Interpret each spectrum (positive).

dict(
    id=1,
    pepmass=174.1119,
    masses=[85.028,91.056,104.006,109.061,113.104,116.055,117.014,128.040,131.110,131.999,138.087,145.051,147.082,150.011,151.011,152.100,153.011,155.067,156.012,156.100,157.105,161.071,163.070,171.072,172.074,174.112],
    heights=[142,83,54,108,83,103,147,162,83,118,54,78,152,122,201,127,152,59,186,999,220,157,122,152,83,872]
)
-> Ion formula probably C8H16NO3+. RT 1.7 min.

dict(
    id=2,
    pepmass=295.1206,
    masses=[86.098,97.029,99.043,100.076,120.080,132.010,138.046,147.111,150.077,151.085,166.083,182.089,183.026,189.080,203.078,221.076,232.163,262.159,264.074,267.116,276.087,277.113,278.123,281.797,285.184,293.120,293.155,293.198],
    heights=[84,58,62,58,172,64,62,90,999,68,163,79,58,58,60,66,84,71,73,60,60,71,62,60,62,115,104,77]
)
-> Low-mass fragments fit 120.080 C8H10N+, 100.076 C5H10NO+. Formula: undetermined. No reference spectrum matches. RT 1.7 min.

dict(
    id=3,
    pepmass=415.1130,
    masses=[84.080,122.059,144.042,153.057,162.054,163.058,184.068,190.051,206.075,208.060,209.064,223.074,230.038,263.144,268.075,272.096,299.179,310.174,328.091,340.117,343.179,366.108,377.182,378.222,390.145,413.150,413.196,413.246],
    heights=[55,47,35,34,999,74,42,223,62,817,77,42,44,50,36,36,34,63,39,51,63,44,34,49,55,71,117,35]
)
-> C20H19N2O8+; most likely C10H9NO4 as [2M+H]+. No structure assigned. This ion alone may not settle the call. Confidence 0.86. RT 1.7 min.

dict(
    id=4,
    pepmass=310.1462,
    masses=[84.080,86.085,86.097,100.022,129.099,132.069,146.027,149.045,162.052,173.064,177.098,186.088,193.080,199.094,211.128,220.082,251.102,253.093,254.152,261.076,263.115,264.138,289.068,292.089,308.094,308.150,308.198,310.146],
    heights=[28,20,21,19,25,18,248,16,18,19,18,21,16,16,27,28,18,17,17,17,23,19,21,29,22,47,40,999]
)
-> Low-mass fragments fit 86.097 C5H12N+, 84.080 C5H10N+. Ranked ion formulas (unconfirmed): C16H24NO3S+ (score 0.11, explains 24%). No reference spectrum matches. RT 1.8 min.

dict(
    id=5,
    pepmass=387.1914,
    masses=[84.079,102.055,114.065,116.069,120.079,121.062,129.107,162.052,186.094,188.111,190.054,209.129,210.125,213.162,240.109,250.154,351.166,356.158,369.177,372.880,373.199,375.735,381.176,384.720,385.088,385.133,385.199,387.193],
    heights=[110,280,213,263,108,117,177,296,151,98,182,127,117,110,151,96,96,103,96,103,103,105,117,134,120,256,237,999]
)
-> Ion formula probably C21H27N2O5+. RT 1.8 min.

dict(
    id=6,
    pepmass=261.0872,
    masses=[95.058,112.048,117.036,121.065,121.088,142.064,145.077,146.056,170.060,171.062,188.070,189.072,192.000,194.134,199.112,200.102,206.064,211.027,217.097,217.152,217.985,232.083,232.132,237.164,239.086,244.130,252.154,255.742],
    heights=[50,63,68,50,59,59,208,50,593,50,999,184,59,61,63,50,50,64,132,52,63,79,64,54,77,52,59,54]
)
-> Precursor loses CO2 to 217.097. Low-mass fragments fit 121.065 C8H9O+. Ranked ion formulas (unconfirmed): C13H13N2O4+ (score 0.45, explains 39%). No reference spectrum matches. RT 1.8 min.

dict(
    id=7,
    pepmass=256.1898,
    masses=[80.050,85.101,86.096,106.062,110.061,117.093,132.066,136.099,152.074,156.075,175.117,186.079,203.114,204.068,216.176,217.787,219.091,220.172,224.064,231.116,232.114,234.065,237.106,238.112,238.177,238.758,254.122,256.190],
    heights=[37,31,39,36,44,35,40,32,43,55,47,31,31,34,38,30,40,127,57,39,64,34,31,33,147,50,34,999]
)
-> Ion formula probably C14H26NO3+. This scan alone may not settle the call. RT 1.8 min.

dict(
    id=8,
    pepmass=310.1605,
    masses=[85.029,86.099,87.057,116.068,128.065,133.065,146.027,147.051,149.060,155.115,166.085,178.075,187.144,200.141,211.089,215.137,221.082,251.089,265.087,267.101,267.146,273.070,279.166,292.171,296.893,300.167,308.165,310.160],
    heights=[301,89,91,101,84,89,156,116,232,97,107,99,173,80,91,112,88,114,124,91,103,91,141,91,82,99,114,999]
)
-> Formula: undetermined. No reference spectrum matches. RT 1.8 min.

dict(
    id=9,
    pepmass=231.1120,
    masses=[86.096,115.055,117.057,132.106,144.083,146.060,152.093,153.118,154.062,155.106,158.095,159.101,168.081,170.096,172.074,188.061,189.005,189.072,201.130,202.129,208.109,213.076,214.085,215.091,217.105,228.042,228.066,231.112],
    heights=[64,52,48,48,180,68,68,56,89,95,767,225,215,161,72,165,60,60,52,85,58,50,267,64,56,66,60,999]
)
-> Precursor loses NH3 to 214.085. C13H15N2O2+; most likely C13H14N2O2 as [M+H]+. No structure assigned. Confidence 0.78. RT 1.8 min.
Chance of each structure for C13H14N2O2 [M+H]+: Tetrahydroharman-3-carboxylic acid, CC1NC(C(=O)O)Cc2c1[nH]c1ccccc21 0.32 | not listed 0.68

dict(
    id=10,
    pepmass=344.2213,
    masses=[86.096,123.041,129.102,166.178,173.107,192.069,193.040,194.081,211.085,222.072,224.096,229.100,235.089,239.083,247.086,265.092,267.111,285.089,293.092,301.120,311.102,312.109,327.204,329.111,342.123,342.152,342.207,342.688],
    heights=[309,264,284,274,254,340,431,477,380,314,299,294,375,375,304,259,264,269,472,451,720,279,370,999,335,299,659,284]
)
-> Ion formula probably C21H30NO3+. Much of the strong signal is not assigned to this ion. RT 1.8 min.

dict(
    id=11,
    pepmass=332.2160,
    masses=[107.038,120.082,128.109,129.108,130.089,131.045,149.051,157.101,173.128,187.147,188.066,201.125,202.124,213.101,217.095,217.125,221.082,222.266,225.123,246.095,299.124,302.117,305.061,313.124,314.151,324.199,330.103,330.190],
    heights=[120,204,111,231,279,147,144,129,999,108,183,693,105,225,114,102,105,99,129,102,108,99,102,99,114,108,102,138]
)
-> Ion formula probably C15H30N3O5+. This scan alone may not settle the call. RT 1.8 min.

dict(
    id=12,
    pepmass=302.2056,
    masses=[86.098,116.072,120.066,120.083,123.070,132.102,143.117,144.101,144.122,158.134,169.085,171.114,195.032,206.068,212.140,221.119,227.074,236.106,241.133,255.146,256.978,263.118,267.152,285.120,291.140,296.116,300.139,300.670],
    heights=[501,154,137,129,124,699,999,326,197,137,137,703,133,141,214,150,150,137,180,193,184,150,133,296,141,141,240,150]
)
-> Ion formula probably C14H28N3O4+. This scan alone may not settle the call. RT 1.9 min.

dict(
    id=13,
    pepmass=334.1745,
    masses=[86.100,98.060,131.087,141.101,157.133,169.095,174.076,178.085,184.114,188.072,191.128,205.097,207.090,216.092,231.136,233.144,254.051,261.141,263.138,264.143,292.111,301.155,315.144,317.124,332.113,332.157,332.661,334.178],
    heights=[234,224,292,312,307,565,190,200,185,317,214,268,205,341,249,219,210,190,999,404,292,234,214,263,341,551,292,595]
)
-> Low-mass fragments fit 157.133 C8H17N2O+, 98.060 C5H8NO+. Formula: undetermined. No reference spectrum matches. RT 1.9 min.

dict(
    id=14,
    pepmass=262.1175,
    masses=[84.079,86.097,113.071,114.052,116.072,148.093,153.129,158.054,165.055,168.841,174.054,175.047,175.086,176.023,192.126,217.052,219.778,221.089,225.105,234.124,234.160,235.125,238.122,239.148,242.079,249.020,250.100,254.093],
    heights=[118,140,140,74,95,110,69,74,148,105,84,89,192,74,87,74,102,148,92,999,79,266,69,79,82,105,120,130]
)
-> Ion formula probably C13H16N3O3+. This scan alone may not settle the call. RT 1.9 min.

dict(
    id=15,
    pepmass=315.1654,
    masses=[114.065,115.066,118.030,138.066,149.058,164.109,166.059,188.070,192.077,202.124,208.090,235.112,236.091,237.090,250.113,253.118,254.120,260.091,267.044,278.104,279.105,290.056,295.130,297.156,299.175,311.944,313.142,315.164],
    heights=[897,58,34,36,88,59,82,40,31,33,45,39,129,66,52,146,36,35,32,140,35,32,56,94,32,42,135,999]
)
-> Low-mass fragments fit 114.065 C4H8N3O+. Ranked ion formulas (unconfirmed): C13H23N4O5+ (score 0.11, explains 40%). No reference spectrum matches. RT 1.9 min.

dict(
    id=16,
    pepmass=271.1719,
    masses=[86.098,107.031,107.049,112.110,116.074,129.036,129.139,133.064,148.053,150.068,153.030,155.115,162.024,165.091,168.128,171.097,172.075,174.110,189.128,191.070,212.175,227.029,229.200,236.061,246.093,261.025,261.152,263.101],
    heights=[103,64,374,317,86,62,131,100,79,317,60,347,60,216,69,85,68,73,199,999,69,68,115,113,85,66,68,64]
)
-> Formula: undetermined. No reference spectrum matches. RT 1.9 min.

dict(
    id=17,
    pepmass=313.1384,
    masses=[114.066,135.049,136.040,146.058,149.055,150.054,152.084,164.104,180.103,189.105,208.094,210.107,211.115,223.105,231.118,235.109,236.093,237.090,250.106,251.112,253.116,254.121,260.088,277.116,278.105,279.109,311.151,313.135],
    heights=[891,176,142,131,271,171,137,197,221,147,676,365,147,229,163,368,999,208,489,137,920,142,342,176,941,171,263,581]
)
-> Precursor loses 2 H2O to 277.116. Low-mass fragments fit 114.066 C4H8N3O+. Formula: undetermined. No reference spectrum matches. RT 1.9 min.

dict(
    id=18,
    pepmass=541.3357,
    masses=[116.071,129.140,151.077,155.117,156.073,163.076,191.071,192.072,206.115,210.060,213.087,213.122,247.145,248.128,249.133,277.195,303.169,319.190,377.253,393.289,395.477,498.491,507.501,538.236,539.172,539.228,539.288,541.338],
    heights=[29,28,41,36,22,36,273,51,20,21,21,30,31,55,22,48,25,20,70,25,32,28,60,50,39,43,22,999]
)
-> Ion formula C30H45N4O5+; adduct and structure open. This scan alone may not settle the call. RT 1.9 min.

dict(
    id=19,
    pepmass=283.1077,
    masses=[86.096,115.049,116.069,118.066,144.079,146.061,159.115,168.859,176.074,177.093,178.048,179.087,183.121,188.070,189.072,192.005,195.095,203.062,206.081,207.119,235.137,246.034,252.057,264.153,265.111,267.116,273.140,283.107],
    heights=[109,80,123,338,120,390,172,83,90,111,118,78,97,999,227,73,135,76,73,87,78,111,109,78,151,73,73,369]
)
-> C16H15N2O3+; most likely C16H14N2O3 as [M+H]+. No structure assigned. RT 1.9 min.

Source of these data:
Sample origin: Mus musculus
MS platform: Bruker impact HD (Q-TOF)
This injection: material: feces; time: embryonic day 17.5
Dataset: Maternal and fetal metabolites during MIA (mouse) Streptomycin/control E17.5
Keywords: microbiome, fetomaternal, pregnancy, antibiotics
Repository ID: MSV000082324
